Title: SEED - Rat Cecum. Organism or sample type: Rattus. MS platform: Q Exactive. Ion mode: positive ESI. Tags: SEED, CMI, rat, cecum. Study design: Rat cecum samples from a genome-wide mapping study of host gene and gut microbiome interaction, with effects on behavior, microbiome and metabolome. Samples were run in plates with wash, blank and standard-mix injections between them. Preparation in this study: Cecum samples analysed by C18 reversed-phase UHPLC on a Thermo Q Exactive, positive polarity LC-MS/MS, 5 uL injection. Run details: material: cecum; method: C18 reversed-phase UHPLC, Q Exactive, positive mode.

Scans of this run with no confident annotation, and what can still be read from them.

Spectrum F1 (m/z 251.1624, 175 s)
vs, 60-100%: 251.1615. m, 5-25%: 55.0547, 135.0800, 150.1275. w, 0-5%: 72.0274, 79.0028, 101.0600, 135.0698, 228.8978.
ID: By mass alone: 101.0600 C5H9O2+, 55.0547 C4H7+. Formula: undetermined. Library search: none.

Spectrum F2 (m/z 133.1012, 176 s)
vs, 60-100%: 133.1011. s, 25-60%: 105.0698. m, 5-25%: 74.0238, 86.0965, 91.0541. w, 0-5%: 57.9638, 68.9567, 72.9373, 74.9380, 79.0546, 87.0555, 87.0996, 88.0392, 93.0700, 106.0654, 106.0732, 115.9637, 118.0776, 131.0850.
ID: Mass differences fit C2H4 to 105.0698, C3H6 to 91.0541. By mass alone: 131.0850 C10H11+, 105.0698 C8H9+, 91.0541 C7H7+. Formula: undetermined. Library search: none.

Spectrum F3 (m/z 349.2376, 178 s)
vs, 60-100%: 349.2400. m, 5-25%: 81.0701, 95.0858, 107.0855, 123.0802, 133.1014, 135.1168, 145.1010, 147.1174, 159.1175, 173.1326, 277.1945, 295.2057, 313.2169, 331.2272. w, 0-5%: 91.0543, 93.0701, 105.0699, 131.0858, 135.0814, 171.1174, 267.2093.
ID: Mass differences fit H2O to 331.2272, 2 H2O to 313.2169, 3 H2O to 295.2057. By mass alone: 173.1326 C13H17+, 171.1174 C13H15+, 147.1174 C11H15+, 145.1010 C11H13+, 135.1168 C10H15+, 133.1014 C10H13+, 131.0858 C10H11+, 123.0802 C8H11O+, 107.0855 C8H11+, 105.0699 C8H9+, 95.0858 C7H11+, 93.0701 C7H9+, 91.0543 C7H7+, 81.0701 C6H9+. Formula: undetermined. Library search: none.

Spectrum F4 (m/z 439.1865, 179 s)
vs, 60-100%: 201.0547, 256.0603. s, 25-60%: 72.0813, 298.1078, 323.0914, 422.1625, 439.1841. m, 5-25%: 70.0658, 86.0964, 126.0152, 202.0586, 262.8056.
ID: Ion C24H27N2O6+, likely [M+H]+ of C24H26N2O6; structure open. Estimated probability 0.85.
Annotated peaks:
  70.0658 C4H8N+
  72.0813 C4H10N+
  86.0964 C5H12N+
  201.0547 C12H9O3+
  256.0603 C14H10NO4+
  298.1078 C17H16NO4+
  323.0914 C19H15O5+
  439.1841 C24H27N2O6+ precursor

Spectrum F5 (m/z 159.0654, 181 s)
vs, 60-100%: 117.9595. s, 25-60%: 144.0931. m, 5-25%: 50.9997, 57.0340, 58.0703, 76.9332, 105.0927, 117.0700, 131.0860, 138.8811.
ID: Tentative composition C7H11O4+. A better scan would help confirm this.

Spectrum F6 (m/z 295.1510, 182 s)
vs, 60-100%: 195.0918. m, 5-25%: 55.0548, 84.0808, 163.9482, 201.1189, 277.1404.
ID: Mass differences fit H2O to 277.1404. By mass alone: 84.0808 C5H10N+, 55.0548 C4H7+. Formula: undetermined. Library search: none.

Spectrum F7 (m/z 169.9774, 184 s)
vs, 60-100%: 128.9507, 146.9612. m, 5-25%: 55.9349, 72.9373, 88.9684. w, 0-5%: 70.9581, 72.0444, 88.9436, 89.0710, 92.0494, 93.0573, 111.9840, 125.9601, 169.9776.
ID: Reads as inorganic or metal-containing ion. Estimated probability 0.80.

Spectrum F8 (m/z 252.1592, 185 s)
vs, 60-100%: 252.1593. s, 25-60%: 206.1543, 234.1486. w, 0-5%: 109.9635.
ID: Ion C14H22NO3+, likely [M+H]+ of C14H21NO3; structure open. Estimated probability 0.75.
Possible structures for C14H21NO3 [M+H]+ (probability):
  CCN1C(=O)C2C3CC4C(OC1(C(C)C)C42)C3O, p=5%
  O=C(O)C1C2CCC(CC2)C1C(=O)N1CCCC1, p=3%
  CCCCN1CCC2C=CCC(C(=O)O)C2C1=O, p=3%
  none of these, p=89%
Annotated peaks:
  206.1543 C13H20NO+
  234.1486 C14H20NO2+
  252.1593 C14H22NO3+ precursor

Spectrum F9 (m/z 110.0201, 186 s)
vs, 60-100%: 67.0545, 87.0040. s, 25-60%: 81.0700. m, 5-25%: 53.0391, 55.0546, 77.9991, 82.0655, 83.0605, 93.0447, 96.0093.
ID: Likely magnesium adduct ion: MgC2H4N3O+. A better scan would help confirm this. Estimated probability 0.90.

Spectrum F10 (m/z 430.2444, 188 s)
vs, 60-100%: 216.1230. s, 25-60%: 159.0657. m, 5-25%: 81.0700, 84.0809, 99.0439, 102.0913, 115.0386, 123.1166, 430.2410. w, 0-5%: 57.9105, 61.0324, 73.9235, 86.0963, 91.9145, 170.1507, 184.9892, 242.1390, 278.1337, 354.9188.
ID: Likely COC(=O)CCC(=O)OCCN1C(C)(C)CC(OC(=O)CCC(=O)OC)CC1(C)C (C21H35NO8, [M+H]+). Class: Carboxylic acids and derivatives. Estimated probability 0.76.
Possible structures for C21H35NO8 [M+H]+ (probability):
  COC(=O)CCC(=O)OCCN1C(C)(C)CC(OC(=O)CCC(=O)OC)CC1(C)C, p=76%
  none of these, p=24%
Annotated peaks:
  81.0700 C6H9+
  84.0809 C5H10N+ tetrahydropyridinium (piperidine type)
  86.0963 C5H12N+
  99.0439 C5H7O2+
  102.0913 C5H12NO+
  115.0386 C5H7O3+
  123.1166 C9H15+
  159.0657 C7H11O4+
  216.1230 C10H18NO4+
  430.2410 C21H36NO8+ precursor

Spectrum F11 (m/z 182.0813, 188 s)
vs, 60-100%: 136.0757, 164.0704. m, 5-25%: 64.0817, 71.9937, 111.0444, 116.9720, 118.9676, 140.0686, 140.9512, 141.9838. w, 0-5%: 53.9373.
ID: Ion C9H12NO3+, likely [M+H]+ of C9H11NO3; structure open. Estimated probability 0.87.
Possible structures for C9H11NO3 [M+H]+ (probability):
  Tyrosine, NC(Cc1ccc(O)cc1)C(=O)O, p=13%
  none of these, p=87%
Annotated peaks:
  111.0444 C6H7O2+
  136.0757 C8H10NO+
  164.0704 C9H10NO2+

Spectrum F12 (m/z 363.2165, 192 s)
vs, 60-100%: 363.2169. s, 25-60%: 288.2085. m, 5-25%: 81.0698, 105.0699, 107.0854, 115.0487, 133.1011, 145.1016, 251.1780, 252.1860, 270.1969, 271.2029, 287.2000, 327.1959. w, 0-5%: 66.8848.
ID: Tentative composition C21H31O5+. Estimated probability 0.82.
Possible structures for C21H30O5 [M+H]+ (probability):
  17,21-dihydroxy-5beta-pregnane-3,11,20-trione, CC12CCC(=O)CC1CCC1C2C(=O)CC2(C)C1CCC2(O)C(=O)CO, p=29%
  CC12CCC3C(CCC4=CC(=O)CCC43C(O)CC(=O)O)C1CCC2O, p=8%
  5beta-Dihydroaldosterone, CC12CCC(=O)CC1CCC1C2C(O)CC2(C=O)C(C(=O)CO)CCC12, p=6%
  none of these, p=57%
Annotated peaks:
  81.0698 C6H9+
  105.0699 C8H9+
  107.0854 C8H11+
  133.1011 C10H13+
  145.1016 C11H13+
  270.1969 C19H26O+•
  287.2000 C19H27O2+
  288.2085 C19H28O2+•
  327.1959 C21H27O3+
  363.2169 C21H31O5+ precursor

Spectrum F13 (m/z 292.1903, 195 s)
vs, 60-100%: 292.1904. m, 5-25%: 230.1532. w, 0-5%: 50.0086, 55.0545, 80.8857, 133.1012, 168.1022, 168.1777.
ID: Ion C17H26NO3+, likely [M+H]+ of C17H25NO3; structure open. Estimated probability 0.74.
Annotated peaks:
  55.0545 C4H7+
  133.1012 C10H13+
  168.1022 C9H14NO2+
  230.1532 C15H20NO+
  292.1904 C17H26NO3+ precursor

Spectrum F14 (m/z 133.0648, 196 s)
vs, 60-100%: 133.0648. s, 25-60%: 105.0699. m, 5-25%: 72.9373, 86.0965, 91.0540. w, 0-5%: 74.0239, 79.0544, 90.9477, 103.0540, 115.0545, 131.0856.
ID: Mass differences fit CO to 105.0699, C2H2O to 91.0540. By mass alone: 105.0699 C8H9+, 91.0540 C7H7+, 86.0965 C5H12N+. Formula: undetermined. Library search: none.

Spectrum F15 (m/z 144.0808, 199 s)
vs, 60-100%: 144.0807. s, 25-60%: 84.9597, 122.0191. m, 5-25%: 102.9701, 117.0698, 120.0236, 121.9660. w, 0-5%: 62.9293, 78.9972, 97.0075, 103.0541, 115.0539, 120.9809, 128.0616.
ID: Composition C10H10N+; not identified further. Possibly formed in the source.
